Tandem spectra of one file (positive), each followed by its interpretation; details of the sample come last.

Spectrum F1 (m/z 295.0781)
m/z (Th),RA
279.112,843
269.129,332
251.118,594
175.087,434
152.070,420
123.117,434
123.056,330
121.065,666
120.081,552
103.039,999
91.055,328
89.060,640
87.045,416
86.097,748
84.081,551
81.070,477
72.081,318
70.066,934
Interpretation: Tentative composition C10H19N2O4S2+. This spectrum alone may not be enough to confirm it. Observed at 488 s.
Structure candidates for C10H18N2O4S2 [M+H]+, most likely first: 0.26 CCC(C)C1=NC(C(=O)NCCS(=O)(=O)O)CS1; 0.74 none of these
Assigned peaks: 175.087 C10H11N2O+; 152.070 C8H10NO2+; 123.117 C9H15+; 123.056 C6H7N2O+; 121.065 C8H9O+; 120.081 C8H10N+; 103.039 C4H7O3+; 91.055 C7H7+; 89.060 C4H9O2+; 87.045 C4H7O2+; 86.097 C5H12N+; 84.081 C5H10N+; 81.070 C6H9+; 72.081 C4H10N+; 70.066 C4H8N+

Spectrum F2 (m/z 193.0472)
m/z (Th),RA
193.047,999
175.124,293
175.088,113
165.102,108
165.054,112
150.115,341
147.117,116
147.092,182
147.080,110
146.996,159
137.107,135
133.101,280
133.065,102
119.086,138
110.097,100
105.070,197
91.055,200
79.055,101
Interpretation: By mass alone: 91.055 C7H7+, 79.055 C6H7+. No confident formula. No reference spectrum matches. Observed at 488 s.

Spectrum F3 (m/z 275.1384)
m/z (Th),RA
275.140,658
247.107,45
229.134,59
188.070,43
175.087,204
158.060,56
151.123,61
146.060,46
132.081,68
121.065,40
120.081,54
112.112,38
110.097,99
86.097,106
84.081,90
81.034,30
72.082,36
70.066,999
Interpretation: By mass alone: 132.081 C9H10N+, 120.081 C8H10N+, 110.097 C7H12N+, 86.097 C5H12N+, 84.081 C5H10N+. No confident formula. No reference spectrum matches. Observed at 489 s.

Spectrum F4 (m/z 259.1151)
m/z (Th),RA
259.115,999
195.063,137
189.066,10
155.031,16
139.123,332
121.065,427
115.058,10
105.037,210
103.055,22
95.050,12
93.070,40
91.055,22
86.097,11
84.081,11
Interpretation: By mass alone: 139.123 C8H15N2+, 121.065 C8H9O+, 103.055 C8H7+, 93.070 C7H9+, 91.055 C7H7+. No confident formula. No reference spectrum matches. Observed at 491 s.

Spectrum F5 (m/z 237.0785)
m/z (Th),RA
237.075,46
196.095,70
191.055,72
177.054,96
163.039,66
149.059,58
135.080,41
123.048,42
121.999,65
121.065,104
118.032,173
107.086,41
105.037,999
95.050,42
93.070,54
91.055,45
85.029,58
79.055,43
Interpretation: Losses from the precursor: C5H8O4 to 105.037. By mass alone: 121.065 C8H9O+, 93.070 C7H9+, 85.029 C4H5O2+. Candidate ion formulas, none certain: C9H17O5S+ 0.26. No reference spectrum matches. Observed at 491 s.

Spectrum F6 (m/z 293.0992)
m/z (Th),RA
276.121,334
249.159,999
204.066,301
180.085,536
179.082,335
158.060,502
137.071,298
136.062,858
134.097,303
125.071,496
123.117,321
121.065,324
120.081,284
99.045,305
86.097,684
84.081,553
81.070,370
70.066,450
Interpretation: By mass alone: 136.062 C5H6N5+, 125.071 C6H9N2O+, 123.117 C9H15+, 121.065 C8H9O+, 84.081 C5H10N+, 81.070 C6H9+. No confident formula. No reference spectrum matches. Observed at 492 s.

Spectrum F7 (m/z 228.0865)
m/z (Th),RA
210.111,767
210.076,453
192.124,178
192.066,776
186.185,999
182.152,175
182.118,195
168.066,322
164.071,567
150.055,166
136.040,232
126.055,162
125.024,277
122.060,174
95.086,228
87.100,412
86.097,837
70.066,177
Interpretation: Ion C10H14NO5+, likely [M+H]+ of C10H13NO5; structure open. Observed at 493 s.
Assigned peaks: 210.076 C10H12NO4+ loss of H2O; 192.066 C10H10NO3+ loss of 2 H2O; 168.066 C8H10NO3+ loss of C2H4O2; 164.071 C9H10NO2+ loss of CH2O2 + H2O; 150.055 C8H8NO2+ loss of C2H6O3; 136.040 C7H6NO2+ loss of C3H8O3; 126.055 C6H8NO2+; 125.024 C6H5O3+; 122.060 C7H8NO+; 95.086 C7H11+; 70.066 C4H8N+

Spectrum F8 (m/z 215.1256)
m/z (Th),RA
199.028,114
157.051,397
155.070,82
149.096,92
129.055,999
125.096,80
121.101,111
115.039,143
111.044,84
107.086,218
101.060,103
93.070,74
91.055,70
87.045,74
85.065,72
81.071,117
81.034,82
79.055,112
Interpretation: By mass alone: 155.070 C8H11O3+. No confident formula. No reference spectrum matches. Observed at 497 s.

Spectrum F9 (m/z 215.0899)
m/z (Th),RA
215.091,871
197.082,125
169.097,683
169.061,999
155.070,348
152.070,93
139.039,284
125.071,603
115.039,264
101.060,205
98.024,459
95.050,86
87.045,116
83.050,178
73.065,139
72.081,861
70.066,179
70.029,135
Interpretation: Losses from the precursor: C2H4O2 to 155.070. By mass alone: 169.097 C8H13N2O2+, 169.061 C7H9N2O3+, 155.070 C8H11O3+, 152.070 C8H10NO2+, 139.039 C7H7O3+, 125.071 C6H9N2O+, 115.039 C5H7O3+, 101.060 C5H9O2+, 87.045 C4H7O2+. No confident formula. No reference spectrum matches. Observed at 497 s.

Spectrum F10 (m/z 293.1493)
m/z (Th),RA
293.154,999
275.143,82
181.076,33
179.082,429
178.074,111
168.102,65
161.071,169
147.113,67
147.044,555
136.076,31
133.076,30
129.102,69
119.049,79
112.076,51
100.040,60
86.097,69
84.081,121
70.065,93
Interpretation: Candidate ion formulas, none certain: C15H21N2O4+ 0.72. The first would be C15H20N2O4 as [M+H]+. If C15H21N2O4+: assigned ions: 181.076 C12H9N2+, 179.082 C9H11N2O2+, 168.102 C9H14NO2+, 161.071 C9H9N2O+, 147.113 C6H15N2O2+, 147.044 C9H7O2+, 136.076 C8H10NO+, 133.076 C8H9N2+, 129.102 C6H13N2O+, 119.049 C8H7O+, 112.076 C6H10NO+, 100.040 C4H6NO2+, 86.097 C5H12N+, 84.081 C5H10N+, 70.065 C4H8N+. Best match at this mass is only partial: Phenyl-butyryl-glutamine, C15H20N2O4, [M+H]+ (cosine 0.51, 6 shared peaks). Observed at 499 s.

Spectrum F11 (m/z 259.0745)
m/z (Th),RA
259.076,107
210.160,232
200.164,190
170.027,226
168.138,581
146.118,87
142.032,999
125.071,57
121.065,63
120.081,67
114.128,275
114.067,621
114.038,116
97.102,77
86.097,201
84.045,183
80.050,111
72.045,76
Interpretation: By mass alone: 125.071 C6H9N2O+, 121.065 C8H9O+, 120.081 C8H10N+, 97.102 C7H13+, 86.097 C5H12N+, 84.045 C4H6NO+, 80.050 C5H6N+. No confident formula. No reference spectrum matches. Observed at 500 s.

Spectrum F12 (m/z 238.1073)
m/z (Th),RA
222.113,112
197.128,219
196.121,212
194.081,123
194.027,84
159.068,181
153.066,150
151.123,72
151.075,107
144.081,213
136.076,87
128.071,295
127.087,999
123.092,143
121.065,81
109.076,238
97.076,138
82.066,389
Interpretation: Tentative composition C12H16NO4+. This spectrum alone may not be enough to confirm it. Some main peaks are unassigned, so the spectrum may be mixed. Observed at 501 s.

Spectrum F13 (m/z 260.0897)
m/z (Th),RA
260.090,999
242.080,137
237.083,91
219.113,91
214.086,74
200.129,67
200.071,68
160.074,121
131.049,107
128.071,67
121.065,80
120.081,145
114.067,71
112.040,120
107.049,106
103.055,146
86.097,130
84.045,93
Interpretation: Losses from the precursor: H2O to 242.080. By mass alone: 128.071 C6H10NO2+, 121.065 C8H9O+, 120.081 C8H10N+, 114.067 C4H8N3O+, 112.040 C5H6NO2+, 107.049 C7H7O+, 103.055 C8H7+, 86.097 C5H12N+, 84.045 C4H6NO+. No confident formula. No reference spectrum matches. Observed at 502 s.

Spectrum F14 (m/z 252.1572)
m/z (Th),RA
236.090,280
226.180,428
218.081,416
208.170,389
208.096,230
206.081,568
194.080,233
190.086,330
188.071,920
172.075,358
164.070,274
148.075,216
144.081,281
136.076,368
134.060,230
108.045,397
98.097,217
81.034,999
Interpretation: By mass alone: 148.075 C9H10NO+, 98.097 C6H12N+. No confident formula. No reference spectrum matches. Observed at 503 s.

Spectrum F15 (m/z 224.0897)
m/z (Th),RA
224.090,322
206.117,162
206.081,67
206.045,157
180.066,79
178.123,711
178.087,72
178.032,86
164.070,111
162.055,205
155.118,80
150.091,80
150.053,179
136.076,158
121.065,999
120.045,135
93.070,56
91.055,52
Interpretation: By mass alone: 150.091 C9H12NO+, 93.070 C7H9+. No confident formula. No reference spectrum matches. Observed at 507 s.

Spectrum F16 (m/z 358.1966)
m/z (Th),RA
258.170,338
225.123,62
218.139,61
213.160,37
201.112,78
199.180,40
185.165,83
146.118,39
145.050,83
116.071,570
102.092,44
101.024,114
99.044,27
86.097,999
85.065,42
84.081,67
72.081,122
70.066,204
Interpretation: Ion C16H28N3O6+, likely [M+H]+ of C16H27N3O6; structure open. Observed at 508 s.
Assigned peaks: 258.170 C13H24NO4+; 225.123 C11H17N2O3+; 218.139 C10H20NO4+; 201.112 C10H17O4+; 185.165 C10H21N2O+; 145.050 C6H9O4+; 116.071 C5H10NO2+; 102.092 C5H12NO+; 101.024 C4H5O3+; 86.097 C5H12N+; 85.065 C5H9O+; 84.081 C5H10N+; 72.081 C4H10N+; 70.066 C4H8N+

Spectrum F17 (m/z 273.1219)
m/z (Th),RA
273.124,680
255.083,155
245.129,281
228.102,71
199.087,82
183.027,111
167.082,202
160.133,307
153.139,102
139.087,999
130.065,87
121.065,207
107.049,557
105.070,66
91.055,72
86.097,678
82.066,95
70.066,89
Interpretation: Ion C15H17N2O3+, likely [M+H]+ of C15H16N2O3; structure open. Observed at 510 s.
Structure candidates for C15H16N2O3 [M+H]+, most likely first: 0.08 O=C1NC(Cc2ccc(O)cc2)C(=O)N2CCCC=C12 (in silico); 0.04 CN1C(=O)C2CCCN2C(=O)C1=Cc1ccc(O)cc1; 0.88 none of these
Assigned peaks: 273.124 C15H17N2O3+ precursor; 245.129 C14H17N2O2+ loss of CO; 228.102 C14H14NO2+ loss of CH3NO; 199.087 C12H11N2O+ loss of C3H6O2; 167.082 C8H11N2O2+; 139.087 C7H11N2O+; 130.065 C9H8N+; 121.065 C8H9O+; 107.049 C7H7O+; 105.070 C8H9+; 91.055 C7H7+; 86.097 C5H12N+; 82.066 C5H8N+; 70.066 C4H8N+

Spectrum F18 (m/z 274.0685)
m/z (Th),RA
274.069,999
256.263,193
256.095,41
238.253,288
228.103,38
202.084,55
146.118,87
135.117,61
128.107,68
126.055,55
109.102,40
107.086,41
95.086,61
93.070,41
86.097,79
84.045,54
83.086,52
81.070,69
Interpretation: By mass alone: 126.055 C6H8NO2+, 107.086 C8H11+, 95.086 C7H11+, 93.070 C7H9+, 86.097 C5H12N+, 84.045 C4H6NO+, 83.086 C6H11+, 81.070 C6H9+. No confident formula. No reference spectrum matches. Observed at 511 s.

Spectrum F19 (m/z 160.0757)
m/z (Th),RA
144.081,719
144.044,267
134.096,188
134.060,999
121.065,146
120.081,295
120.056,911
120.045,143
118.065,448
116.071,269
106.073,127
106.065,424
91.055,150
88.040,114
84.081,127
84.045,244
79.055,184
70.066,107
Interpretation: Tentative composition C10H10NO+. Observed at 513 s.
Assigned peaks: 144.044 C9H6NO+ loss of CH4; 134.060 C8H8NO+ loss of C2H2; 121.065 C8H9O+ loss of C2HN; 120.045 C7H6NO+ loss of C3H4; 118.065 C8H8N+ loss of C2H2O; 106.065 C7H8N+ loss of C3H2O; 91.055 C7H7+ loss of C3H3NO; 84.045 C4H6NO+ loss of C6H4; 79.055 C6H7+ loss of C4H3NO

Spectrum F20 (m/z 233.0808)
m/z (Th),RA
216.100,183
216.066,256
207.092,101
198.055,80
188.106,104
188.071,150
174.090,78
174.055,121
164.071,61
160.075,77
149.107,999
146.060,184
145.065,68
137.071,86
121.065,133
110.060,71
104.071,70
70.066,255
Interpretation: By mass alone: 160.075 C10H10NO+, 137.071 C7H9N2O+, 121.065 C8H9O+, 110.060 C6H8NO+, 104.071 C4H10NO2+. No confident formula. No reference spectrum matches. Observed at 516 s.

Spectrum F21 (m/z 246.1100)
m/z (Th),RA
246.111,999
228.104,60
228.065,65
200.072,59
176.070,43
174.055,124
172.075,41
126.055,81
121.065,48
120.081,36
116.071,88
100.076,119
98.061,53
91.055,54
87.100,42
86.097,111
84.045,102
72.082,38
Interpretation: By mass alone: 126.055 C6H8NO2+, 121.065 C8H9O+, 120.081 C8H10N+, 116.071 C5H10NO2+, 100.076 C5H10NO+, 98.061 C5H8NO+, 91.055 C7H7+, 86.097 C5H12N+, 84.045 C4H6NO+. No confident formula. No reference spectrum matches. Observed at 518 s.

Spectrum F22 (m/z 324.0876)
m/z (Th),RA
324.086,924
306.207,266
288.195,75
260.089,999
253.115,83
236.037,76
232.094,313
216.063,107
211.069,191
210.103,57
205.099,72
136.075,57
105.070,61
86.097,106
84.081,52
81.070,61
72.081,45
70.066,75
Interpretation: By mass alone: 105.070 C8H9+, 86.097 C5H12N+, 84.081 C5H10N+, 81.070 C6H9+. No confident formula. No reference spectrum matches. Observed at 518 s.

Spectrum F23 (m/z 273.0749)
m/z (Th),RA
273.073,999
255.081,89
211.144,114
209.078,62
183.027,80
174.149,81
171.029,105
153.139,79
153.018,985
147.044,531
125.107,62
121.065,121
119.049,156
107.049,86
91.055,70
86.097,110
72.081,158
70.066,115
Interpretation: By mass alone: 171.029 C7H7O5+, 125.107 C7H13N2+, 121.065 C8H9O+, 107.049 C7H7O+, 91.055 C7H7+, 86.097 C5H12N+. No confident formula. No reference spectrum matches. Observed at 518 s.

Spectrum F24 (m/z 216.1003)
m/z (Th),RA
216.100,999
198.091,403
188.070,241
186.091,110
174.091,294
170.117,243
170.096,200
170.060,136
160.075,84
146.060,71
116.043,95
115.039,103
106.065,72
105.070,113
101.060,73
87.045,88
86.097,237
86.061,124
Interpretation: Losses from the precursor: C2H4 to 188.070, C2H2O to 174.091, CH2O2 to 170.096, C2H6O to 170.060. By mass alone: 106.065 C7H8N+, 105.070 C8H9+, 101.060 C5H9O2+, 87.045 C4H7O2+, 86.097 C5H12N+, 86.061 C4H8NO+. No confident formula. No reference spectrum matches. Observed at 519 s.

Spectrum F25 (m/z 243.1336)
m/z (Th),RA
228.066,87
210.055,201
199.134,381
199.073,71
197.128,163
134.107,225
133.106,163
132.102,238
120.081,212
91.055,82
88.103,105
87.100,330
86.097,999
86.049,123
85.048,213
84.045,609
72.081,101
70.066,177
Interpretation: Ion C11H19N2O4+, likely [M+H]+ of C11H18N2O4; structure open. Likely class: Carboxylic acids and derivatives. Observed at 519 s.
Assigned peaks: 197.128 C10H17N2O2+ loss of CH2O2; 132.102 C6H14NO2+; 120.081 C8H10N+; 91.055 C7H7+; 86.097 C5H12N+; 84.045 C4H6NO+; 72.081 C4H10N+; 70.066 C4H8N+

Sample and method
Instrument: Q Exactive
Run type: medium control
Extract: ethyl acetate
Medium: modified YMS agar
Title: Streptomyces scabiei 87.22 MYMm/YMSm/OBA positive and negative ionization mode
